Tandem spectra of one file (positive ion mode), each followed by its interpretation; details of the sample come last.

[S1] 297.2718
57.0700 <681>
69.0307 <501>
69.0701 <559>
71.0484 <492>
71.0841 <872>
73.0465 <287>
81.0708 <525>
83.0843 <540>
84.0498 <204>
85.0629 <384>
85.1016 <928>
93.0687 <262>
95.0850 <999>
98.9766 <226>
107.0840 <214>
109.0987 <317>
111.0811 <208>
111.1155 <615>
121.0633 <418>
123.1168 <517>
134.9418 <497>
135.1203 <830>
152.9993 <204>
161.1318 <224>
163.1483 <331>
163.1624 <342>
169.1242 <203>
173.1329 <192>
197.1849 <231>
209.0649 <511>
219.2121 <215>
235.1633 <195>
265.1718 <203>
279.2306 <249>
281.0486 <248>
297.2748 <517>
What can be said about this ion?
Not annotated. Observed at 16.9 min.

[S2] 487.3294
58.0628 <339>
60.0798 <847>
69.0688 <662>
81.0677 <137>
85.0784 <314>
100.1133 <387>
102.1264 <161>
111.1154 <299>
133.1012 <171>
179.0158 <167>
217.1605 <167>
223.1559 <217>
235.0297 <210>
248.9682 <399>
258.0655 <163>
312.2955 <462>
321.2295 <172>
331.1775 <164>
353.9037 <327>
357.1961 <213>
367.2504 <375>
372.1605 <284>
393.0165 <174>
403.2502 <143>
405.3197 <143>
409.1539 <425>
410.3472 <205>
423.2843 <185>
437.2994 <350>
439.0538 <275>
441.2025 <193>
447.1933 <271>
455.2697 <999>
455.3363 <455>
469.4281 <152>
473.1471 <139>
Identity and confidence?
Unassigned. Observed at 16.9 min.

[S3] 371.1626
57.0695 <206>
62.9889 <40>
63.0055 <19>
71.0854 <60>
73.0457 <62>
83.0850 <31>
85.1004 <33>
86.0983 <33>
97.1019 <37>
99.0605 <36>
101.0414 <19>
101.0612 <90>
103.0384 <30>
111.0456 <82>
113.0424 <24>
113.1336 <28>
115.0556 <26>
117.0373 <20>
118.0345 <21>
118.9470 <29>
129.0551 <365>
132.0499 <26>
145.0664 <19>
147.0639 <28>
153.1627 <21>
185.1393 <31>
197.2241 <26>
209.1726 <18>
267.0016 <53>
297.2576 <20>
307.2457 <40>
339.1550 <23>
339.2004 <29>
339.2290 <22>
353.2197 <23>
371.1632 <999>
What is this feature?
Unknown. Observed at 16.8 min.

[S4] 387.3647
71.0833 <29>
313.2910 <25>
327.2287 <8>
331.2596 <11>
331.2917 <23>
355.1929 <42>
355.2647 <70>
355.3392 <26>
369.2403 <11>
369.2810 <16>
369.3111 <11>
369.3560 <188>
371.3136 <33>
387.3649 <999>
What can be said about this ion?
Tentative composition C27H47O+. Observed at 16.9 min.

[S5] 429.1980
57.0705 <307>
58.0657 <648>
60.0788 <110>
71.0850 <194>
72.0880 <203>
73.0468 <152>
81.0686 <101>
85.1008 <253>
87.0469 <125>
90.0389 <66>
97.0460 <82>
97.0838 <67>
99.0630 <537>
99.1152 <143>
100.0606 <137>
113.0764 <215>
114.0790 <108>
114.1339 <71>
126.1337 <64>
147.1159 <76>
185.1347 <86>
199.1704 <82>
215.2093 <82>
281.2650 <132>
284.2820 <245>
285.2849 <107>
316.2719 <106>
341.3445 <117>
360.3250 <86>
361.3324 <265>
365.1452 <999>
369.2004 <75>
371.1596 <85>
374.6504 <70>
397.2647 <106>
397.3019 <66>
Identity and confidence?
Not annotated. Observed at 16.9 min.

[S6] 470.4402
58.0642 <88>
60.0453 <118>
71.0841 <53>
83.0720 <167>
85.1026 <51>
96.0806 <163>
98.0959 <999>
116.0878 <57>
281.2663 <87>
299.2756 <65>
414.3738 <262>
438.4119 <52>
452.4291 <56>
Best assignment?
Tentative formulas, best first: C32H56NO+ 0.83; C29H60NOS+ 0.17. If right, neutral C32H55NO, [M+H]+. Assuming C32H56NO+: main product ions: 452.4291 C32H54N+, 438.4119 C31H52N+, 414.3738 C28H48NO+, 299.2756 C22H35+, 98.0959 C6H12N+, 96.0806 C6H10N+, 85.1026 C6H13+, 60.0453 C2H6NO+, 58.0642 C3H8N+. Observed at 16.8 min.

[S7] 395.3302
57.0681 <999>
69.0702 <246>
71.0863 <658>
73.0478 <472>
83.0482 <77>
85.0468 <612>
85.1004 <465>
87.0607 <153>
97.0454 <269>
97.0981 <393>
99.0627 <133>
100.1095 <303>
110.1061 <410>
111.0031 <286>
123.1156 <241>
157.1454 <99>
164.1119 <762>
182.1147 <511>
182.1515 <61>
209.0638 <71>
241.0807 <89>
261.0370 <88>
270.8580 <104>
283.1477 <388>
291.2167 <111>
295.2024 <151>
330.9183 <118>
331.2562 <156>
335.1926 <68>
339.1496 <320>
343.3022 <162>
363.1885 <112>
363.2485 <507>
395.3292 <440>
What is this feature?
No annotation. Observed at 16.8 min.

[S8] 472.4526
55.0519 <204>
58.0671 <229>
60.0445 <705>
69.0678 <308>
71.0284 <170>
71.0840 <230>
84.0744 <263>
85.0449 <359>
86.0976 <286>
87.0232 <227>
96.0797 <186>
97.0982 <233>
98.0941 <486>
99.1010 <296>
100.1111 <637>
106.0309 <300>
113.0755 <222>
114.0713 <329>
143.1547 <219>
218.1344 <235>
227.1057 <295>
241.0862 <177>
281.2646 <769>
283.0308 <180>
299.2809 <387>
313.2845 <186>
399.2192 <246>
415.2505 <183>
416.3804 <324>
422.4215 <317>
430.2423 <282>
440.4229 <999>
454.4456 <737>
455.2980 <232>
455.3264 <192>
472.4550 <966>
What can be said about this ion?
Neutral losses: CH4O to 440.4229. Observed at 16.8 min.

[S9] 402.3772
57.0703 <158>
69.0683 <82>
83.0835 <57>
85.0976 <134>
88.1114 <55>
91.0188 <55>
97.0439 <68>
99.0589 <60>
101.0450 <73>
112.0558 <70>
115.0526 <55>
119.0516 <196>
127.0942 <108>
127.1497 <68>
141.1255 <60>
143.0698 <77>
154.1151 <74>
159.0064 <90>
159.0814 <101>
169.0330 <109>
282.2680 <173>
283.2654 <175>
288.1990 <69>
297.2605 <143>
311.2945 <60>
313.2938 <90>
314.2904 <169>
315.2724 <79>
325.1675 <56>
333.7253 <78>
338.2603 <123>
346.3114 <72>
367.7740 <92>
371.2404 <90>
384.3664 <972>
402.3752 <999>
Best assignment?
Tentative formulas, best first: C24H52NOS+ 0.15. Neutral losses: H2O to 384.3664. Observed at 16.8 min.

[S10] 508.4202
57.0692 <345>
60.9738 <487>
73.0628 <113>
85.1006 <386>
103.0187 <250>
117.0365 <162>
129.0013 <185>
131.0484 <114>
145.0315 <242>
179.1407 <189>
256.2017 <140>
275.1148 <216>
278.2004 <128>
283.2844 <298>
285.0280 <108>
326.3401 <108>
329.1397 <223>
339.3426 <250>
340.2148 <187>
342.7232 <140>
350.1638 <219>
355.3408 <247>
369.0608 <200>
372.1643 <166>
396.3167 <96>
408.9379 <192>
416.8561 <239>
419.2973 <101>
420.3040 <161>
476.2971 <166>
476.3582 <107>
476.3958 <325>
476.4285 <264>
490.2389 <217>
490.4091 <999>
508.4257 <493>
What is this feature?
Tentative formulas, best first: C31H58NO2S+ 0.63. If right, neutral C31H57NO2S, [M+H]+. Assuming C31H58NO2S+: assigned ions: 490.4091 C31H56NOS+, 476.3958 C30H54NOS+, 355.3408 C23H47S+, 326.3401 C21H44NO+, 145.0315 C6H9O2S+, 131.0484 C9H7O+, 129.0013 C5H5O2S+, 117.0365 C5H9OS+, 85.1006 C6H13+, 60.9738 CHOS+, 57.0692 C4H9+. Neutral losses: H2O to 490.4091, CH4O to 476.3958. Observed at 16.8 min.

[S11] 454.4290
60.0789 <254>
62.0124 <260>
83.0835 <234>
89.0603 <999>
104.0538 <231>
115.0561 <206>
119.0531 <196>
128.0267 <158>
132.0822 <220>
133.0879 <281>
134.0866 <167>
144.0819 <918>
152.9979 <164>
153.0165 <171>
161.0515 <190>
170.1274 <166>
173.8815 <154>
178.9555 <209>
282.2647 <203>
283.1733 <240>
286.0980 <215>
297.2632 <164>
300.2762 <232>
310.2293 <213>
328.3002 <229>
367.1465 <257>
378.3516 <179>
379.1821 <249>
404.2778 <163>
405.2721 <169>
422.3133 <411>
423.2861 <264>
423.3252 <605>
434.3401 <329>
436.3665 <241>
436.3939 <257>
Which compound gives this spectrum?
No confident match or formula. Observed at 16.9 min.

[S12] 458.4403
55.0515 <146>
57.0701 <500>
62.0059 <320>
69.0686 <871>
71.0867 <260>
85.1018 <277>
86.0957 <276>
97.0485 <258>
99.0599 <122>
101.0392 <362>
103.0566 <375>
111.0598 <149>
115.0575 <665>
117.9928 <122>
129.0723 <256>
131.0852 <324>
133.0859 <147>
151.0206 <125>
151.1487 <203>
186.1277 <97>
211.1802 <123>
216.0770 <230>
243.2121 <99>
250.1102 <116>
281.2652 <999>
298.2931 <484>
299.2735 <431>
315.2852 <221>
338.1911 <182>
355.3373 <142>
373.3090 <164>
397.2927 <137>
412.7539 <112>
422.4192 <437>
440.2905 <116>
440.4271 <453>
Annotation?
Neutral losses: H2O to 440.4271, 2 H2O to 422.4192. Observed at 16.8 min.

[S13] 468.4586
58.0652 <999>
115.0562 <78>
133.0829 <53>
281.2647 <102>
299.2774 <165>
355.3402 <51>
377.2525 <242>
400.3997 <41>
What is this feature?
Tentative formulas, best first: C33H58N+ 0.18. Observed at 16.8 min.

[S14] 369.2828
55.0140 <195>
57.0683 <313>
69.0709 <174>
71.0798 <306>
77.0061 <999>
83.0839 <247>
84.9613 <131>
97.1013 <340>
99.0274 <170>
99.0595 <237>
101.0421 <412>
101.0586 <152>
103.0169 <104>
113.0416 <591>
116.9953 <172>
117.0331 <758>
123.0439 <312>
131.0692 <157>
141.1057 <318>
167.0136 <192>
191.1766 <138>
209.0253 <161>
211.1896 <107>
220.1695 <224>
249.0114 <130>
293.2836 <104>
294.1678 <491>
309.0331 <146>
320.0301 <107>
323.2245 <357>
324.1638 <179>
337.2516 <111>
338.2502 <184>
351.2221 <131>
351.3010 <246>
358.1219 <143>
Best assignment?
No annotation. Observed at 16.9 min.

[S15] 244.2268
60.0802 <45> (C3H10N+)
69.0768 <40>
113.1298 <59>
202.1877 <50>
212.1385 <68>
226.1773 <106>
227.0418 <45>
227.1656 <41>
227.2000 <999> (C14H27O2+)
235.1249 <44>
244.2262 <577> (C14H30NO2+ precursor)
Best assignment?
Tentative composition C14H30NO2+. Observed at 16.7 min.

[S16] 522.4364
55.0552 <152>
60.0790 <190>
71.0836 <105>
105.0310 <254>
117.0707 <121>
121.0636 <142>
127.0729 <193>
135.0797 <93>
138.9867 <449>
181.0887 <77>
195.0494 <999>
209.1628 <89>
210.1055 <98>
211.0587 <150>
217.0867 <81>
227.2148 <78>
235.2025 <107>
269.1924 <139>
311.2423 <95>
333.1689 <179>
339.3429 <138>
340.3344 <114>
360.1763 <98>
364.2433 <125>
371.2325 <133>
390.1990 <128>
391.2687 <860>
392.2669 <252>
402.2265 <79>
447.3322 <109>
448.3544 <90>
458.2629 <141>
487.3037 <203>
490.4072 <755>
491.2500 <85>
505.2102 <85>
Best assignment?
Neutral losses: CH4O to 490.4072. Observed at 16.8 min.

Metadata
MS platform: 6545 Q-TOF LC/MS
Study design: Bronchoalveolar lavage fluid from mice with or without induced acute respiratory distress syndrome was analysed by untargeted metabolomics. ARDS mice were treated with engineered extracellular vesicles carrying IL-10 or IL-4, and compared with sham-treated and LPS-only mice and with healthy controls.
Run details: run type: blank
Project: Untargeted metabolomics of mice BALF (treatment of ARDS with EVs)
Tags: BALF, Mouse, ARDS, Lung inflammation, Extracellular vesicles
